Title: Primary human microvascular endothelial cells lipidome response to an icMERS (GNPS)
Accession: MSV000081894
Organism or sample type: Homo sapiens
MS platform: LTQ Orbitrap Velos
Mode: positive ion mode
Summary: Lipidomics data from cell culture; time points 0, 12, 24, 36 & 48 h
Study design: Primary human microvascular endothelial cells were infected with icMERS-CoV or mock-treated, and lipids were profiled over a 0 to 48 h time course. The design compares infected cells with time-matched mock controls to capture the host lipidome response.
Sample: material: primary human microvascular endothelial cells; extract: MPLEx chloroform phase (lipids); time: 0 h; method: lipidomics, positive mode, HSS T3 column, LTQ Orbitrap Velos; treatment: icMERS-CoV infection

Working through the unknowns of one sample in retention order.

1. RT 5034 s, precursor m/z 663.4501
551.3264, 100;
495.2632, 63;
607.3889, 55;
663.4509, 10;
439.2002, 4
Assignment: Likely Tris(2,4-di-tert-butylphenyl)phosphate, CC(C)(C)c1ccc(OP(=O)(Oc2ccc(C(C)(C)C)cc2C(C)(C)C)Oc2ccc(C(C)(C)C)cc2C(C)(C)C)c(C(C)(C)C)c1 or a close isomer (C42H63O4P, [M+H]+). Confidence 0.75.
Peak formulas, by exact mass: 663.4509: C42H64O4P+ precursor | 607.3889: C38H56O4P+ (loss of C4H8) | 551.3264: C34H48O4P+ | 495.2632: C30H40O4P+
Chance of each structure for C42H63O4P [M+H]+: Tris(2,4-di-tert-butylphenyl)phosphate, CC(C)(C)c1ccc(OP(=O)(Oc2ccc(C(C)(C)C)cc2C(C)(C)C)Oc2ccc(C(C)(C)C)cc2C(C)(C)C)c(C(C)(C)C)c1, p=0.43 | tris(3,5-ditert-butylphenyl) phosphate, CC(C)(C)c1cc(OP(=O)(Oc2cc(C(C)(C)C)cc(C(C)(C)C)c2)Oc2cc(C(C)(C)C)cc(C(C)(C)C)c2)cc(C(C)(C)C)c1, p=0.04 | other, p=0.53

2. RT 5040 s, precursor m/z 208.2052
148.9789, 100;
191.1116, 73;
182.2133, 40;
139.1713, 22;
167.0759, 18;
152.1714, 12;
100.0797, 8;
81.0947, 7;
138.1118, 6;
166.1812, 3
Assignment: Best ion formula, uncertain: C14H26N+. Much of the strong signal is not assigned to this ion.

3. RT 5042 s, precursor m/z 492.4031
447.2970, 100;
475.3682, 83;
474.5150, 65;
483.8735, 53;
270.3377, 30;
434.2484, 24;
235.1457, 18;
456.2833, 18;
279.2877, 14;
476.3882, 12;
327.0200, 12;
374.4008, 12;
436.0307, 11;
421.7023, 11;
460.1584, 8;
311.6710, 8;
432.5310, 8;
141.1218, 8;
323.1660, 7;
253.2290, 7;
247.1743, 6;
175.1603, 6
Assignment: Best ion formula, uncertain: C30H54NO4+. A better scan would help confirm this.
